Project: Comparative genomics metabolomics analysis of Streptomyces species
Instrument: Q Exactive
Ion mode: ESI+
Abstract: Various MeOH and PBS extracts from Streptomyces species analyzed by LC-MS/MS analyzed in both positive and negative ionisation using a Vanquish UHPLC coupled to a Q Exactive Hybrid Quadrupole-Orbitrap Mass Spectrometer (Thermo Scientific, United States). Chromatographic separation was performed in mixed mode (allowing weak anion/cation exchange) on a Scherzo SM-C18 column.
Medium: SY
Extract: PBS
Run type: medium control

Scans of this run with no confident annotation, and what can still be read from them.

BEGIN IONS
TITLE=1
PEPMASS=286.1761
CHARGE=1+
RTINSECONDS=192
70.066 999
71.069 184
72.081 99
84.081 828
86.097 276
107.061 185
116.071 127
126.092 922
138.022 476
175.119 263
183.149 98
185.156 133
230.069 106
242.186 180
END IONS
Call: C13H24N3O4+; most likely C13H23N3O4 as [M+H]+. No structure assigned.
Candidates for C13H23N3O4 [M+H]+, with the chance of each: Pro-Gly-Ile, CCC(C)C(NC(=O)CNC(=O)C1CCCN1)C(=O)O, p=0.14; Leu-Pro-Gly, CC(C)CC(N)C(=O)N1CCCC1C(=O)NCC(=O)O, p=0.07; Pro-Ile-Gly, CCC(C)C(NC(=O)C1CCCN1)C(=O)NCC(=O)O, p=0.04; other, p=0.75

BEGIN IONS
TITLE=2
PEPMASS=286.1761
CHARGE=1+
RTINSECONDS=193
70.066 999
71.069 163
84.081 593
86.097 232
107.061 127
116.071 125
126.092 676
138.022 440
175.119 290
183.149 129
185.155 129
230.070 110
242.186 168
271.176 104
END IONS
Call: C13H24N3O4+; most likely C13H23N3O4 as [M+H]+. No structure assigned.
Candidates for C13H23N3O4 [M+H]+, with the chance of each: Pro-Gly-Ile, CCC(C)C(NC(=O)CNC(=O)C1CCCN1)C(=O)O, p=0.10; Pro-Ile-Gly, CCC(C)C(NC(=O)C1CCCN1)C(=O)NCC(=O)O, p=0.06; other, p=0.84

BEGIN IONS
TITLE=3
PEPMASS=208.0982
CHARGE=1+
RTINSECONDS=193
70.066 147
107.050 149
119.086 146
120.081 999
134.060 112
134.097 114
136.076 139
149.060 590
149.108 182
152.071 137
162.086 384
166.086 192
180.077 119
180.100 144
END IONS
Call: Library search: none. No confident formula. Low-mass fragments fit 152.071 C8H10NO2+, 136.076 C8H10NO+, 120.081 C8H10N+, 119.086 C9H11+, 107.050 C7H7O+.

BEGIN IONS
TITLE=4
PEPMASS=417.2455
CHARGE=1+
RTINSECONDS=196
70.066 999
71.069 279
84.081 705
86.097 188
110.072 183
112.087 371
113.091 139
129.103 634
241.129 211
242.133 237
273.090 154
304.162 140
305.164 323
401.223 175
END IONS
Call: C17H33N6O6+; most likely C17H32N6O6 as [M+H]+. No structure assigned. A better scan would help confirm this.

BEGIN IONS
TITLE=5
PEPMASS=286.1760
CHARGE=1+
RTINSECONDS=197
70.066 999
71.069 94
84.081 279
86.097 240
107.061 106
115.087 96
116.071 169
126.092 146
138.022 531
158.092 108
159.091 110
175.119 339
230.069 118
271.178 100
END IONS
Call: C13H24N3O4+; most likely C13H23N3O4 as [M+H]+. No structure assigned. Likely class: Carboxylic acids and derivatives.
Candidates for C13H23N3O4 [M+H]+, with the chance of each: Pro-Gly-Ile, CCC(C)C(NC(=O)CNC(=O)C1CCCN1)C(=O)O, p=0.10; Leu-Pro-Gly, CC(C)CC(N)C(=O)N1CCCC1C(=O)NCC(=O)O, p=0.06; Pro-Ile-Gly, CCC(C)C(NC(=O)C1CCCN1)C(=O)NCC(=O)O, p=0.05; other, p=0.79

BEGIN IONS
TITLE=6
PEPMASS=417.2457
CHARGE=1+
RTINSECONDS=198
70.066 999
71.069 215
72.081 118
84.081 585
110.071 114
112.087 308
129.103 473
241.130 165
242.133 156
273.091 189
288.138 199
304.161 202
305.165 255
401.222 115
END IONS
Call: Tentative composition C17H33N6O6+. The call may need more than this one scan.

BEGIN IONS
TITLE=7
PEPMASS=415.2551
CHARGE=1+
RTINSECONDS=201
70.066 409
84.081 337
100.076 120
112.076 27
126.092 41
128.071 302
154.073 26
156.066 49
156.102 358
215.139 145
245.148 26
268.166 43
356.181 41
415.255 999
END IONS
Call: Tentative composition C19H35N4O6+.

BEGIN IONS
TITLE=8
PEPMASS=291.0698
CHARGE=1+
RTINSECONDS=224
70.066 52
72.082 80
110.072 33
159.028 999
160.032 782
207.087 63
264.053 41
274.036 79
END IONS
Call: [M+Na]+ of C10H12N4O5; best candidate, uncertain: Inosine, O=c1nc[nH]c2c1ncn2C1OC(CO)C(O)C1O.
Candidates for C10H12N4O5 [M+Na]+, with the chance of each: Inosine, O=c1nc[nH]c2c1ncn2C1OC(CO)C(O)C1O, p=0.69; Allopurinol riboside, OCC1OC(n2ncc3c(O)ncnc32)C(O)C1O, p=0.04; other, p=0.27

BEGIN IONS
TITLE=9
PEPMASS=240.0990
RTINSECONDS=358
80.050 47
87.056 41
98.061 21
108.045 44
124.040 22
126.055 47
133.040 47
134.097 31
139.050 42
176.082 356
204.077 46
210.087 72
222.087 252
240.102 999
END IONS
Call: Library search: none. No confident formula. Low-mass fragments fit 139.050 C6H7N2O2+, 126.055 C6H8NO2+, 108.045 C6H6NO+, 87.056 C3H7N2O+, 80.050 C5H6N+.

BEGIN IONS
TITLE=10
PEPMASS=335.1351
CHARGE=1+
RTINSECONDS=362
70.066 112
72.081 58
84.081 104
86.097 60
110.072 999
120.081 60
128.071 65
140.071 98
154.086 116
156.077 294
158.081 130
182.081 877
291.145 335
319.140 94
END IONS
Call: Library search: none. Ranked ion formulas (unconfirmed): C15H19N4O5+ (100% of fragment height). The first would be C15H18N4O5 as [M+H]+. Mass differences fit CO2 to 291.145. Low-mass fragments fit 156.077 C6H10N3O2+, 154.086 C8H12NO2+, 110.072 C5H8N3+, 84.081 C5H10N+, 70.066 C4H8N+.

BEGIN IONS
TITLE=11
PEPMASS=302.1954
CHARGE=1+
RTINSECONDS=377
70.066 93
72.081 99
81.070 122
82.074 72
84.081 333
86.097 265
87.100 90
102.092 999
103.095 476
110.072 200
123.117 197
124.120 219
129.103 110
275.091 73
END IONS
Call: Tentative composition C15H28NO5+. A better scan would help confirm this.
Candidates for C15H27NO5 [M+H]+, with the chance of each: CC1(C)CC(OC(=O)CCC(=O)O)CC(C)(C)N1CCO, p=0.11; CCON1C(C)(C)CC(OC(=O)CCC(=O)O)CC1(C)C, p=0.03; other, p=0.86

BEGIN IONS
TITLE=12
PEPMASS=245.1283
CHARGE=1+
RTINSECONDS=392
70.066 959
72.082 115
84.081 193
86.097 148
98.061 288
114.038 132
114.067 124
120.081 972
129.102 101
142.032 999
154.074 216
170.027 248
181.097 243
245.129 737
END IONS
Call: Composition C14H17N2O2+; not identified further.

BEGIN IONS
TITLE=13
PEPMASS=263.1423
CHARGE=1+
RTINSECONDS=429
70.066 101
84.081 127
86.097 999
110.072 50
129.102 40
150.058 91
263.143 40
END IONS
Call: Tentatively Leu-met, CSCCC(NC(=O)C(N)CC(C)C)C(=O)O or a related isomer (C11H22N2O3S, [M+H]+). Likely class: Carboxylic acids and derivatives. A better scan would help confirm this.

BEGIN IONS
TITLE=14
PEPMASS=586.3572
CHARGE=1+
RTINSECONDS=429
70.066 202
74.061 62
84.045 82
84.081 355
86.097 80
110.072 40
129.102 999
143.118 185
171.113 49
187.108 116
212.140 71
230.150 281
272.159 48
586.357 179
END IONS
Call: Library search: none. No confident formula. Low-mass fragments fit 143.118 C7H15N2O+, 129.102 C6H13N2O+, 84.081 C5H10N+, 84.045 C4H6NO+, 70.066 C4H8N+.

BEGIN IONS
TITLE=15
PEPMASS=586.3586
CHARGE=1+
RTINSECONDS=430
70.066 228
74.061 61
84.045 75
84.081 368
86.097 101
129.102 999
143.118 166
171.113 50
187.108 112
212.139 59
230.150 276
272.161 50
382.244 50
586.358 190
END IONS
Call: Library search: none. No confident formula. Low-mass fragments fit 143.118 C7H15N2O+, 129.102 C6H13N2O+, 86.097 C5H12N+, 84.081 C5H10N+, 70.066 C4H8N+.

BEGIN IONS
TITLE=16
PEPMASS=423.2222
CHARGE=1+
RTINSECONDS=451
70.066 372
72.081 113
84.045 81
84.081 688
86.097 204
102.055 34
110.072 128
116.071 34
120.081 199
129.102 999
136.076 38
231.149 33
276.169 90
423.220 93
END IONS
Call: Tentatively glutamylphenylalanyllysine, NCCCCC(NC(=O)C(Cc1ccccc1)NC(=O)C(N)CCC(=O)O)C(=O)O or a related isomer (C20H30N4O6, [M+H]+).
Candidates for C20H30N4O6 [M+H]+, with the chance of each: glutamylphenylalanyllysine, NCCCCC(NC(=O)C(Cc1ccccc1)NC(=O)C(N)CCC(=O)O)C(=O)O, p=0.54; Lys-Glu-Phe, NCCCCC(N)C(=O)NC(CCC(=O)O)C(=O)NC(Cc1ccccc1)C(=O)O, p=0.07; Glu-Lys-Phe, NCCCCC(NC(=O)C(N)CCC(=O)O)C(=O)NC(Cc1ccccc1)C(=O)O, p=0.04; other, p=0.35

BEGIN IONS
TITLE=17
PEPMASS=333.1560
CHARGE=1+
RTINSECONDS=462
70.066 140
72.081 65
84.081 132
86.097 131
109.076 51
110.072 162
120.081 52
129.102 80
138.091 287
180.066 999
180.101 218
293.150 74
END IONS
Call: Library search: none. Ranked ion formulas (unconfirmed): C16H21N4O4+ (97% of fragment height). The first would be C16H20N4O4 as [M+H]+. Low-mass fragments fit 138.091 C8H12NO+, 110.072 C5H8N3+, 86.097 C5H12N+, 84.081 C5H10N+, 70.066 C4H8N+.

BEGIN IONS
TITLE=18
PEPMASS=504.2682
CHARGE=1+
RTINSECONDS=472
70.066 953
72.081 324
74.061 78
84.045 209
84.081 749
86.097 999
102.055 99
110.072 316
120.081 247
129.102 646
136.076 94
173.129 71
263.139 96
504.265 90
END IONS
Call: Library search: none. No confident formula. Low-mass fragments fit 129.102 C6H13N2O+, 86.097 C5H12N+, 84.081 C5H10N+, 72.081 C4H10N+, 70.066 C4H8N+.

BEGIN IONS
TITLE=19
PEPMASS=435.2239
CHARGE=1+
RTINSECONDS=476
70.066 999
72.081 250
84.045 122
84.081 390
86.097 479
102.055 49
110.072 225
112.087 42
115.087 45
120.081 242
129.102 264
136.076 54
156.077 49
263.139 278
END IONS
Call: C21H31N4O6+; most likely C21H30N4O6 as [M+H]+. No structure assigned. A better scan would help confirm this.

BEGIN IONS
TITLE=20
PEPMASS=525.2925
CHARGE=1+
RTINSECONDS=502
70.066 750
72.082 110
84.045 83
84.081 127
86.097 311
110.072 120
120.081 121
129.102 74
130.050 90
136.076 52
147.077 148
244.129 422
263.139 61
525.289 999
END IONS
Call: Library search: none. No confident formula. Low-mass fragments fit 147.077 C5H11N2O3+, 120.081 C8H10N+, 110.072 C5H8N3+, 86.097 C5H12N+, 84.081 C5H10N+.

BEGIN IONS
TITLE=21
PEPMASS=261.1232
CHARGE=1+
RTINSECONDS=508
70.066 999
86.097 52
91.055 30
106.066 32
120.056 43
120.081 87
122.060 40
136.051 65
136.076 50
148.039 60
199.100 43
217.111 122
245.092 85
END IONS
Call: Likely cyclo(tyrosyl-prolyl), O=C1NC(Cc2ccc(O)cc2)C(=O)N2CCCC12 or a close isomer (C14H16N2O3, [M+H]+).
Candidates for C14H16N2O3 [M+H]+, with the chance of each: cyclo(tyrosyl-prolyl), O=C1NC(Cc2ccc(O)cc2)C(=O)N2CCCC12, p=0.80; other, p=0.20

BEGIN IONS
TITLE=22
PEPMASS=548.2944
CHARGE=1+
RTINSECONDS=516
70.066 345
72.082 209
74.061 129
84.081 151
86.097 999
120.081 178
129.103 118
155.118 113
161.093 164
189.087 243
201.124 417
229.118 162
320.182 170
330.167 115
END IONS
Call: C23H42N5O10+; most likely C23H41N5O10 as [M+H]+. No structure assigned.

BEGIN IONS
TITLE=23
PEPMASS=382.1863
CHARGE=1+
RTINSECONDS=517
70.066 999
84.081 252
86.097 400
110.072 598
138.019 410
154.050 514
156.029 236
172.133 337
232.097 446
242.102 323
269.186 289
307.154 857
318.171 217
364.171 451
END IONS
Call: C19H28NO7+; most likely C19H27NO7 as [M+H]+. No structure assigned.

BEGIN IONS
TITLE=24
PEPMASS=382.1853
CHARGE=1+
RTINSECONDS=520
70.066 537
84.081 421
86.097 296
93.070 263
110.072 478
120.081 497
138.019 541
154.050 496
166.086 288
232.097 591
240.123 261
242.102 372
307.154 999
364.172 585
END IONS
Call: C19H28NO7+; most likely C19H27NO7 as [M+H]+. No structure assigned.

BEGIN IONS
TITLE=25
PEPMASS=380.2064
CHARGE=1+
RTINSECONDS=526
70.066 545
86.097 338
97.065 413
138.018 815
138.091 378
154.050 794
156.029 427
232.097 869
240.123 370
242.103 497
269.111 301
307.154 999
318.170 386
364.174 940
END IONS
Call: C20H30NO6+; most likely C20H29NO6 as [M+H]+. No structure assigned.

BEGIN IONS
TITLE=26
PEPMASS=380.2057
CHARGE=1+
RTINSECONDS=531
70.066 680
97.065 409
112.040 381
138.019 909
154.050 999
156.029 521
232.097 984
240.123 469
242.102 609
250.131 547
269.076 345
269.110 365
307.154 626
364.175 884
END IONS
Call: C20H30NO6+; most likely C20H29NO6 as [M+H]+. No structure assigned.

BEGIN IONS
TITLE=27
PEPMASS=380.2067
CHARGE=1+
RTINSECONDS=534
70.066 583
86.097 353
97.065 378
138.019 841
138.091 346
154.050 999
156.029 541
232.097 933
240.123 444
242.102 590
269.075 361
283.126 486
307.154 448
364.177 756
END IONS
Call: C20H30NO6+; most likely C20H29NO6 as [M+H]+. No structure assigned.

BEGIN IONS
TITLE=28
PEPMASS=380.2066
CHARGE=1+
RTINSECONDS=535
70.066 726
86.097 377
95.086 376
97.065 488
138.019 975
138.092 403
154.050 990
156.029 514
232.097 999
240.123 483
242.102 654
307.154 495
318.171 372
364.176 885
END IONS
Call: C20H30NO6+; most likely C20H29NO6 as [M+H]+. No structure assigned.

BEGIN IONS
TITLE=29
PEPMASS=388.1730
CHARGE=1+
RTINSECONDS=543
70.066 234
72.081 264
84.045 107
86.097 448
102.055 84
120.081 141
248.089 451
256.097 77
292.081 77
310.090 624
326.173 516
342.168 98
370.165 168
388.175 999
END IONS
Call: Tentative composition C19H27NNaO6+.
Candidates for C19H27NO6 [M+Na]+, with the chance of each: Harzianic acid, CCCC=CC=CC(O)=C1C(=O)C(CC(O)(C(=O)O)C(C)C)N(C)C1=O, p=0.13; CCCC=CC=CC(O)=C1C(=O)NC(CC(O)(C(=O)O)C(C)CC)C1=O (in silico), p=0.04; other, p=0.83
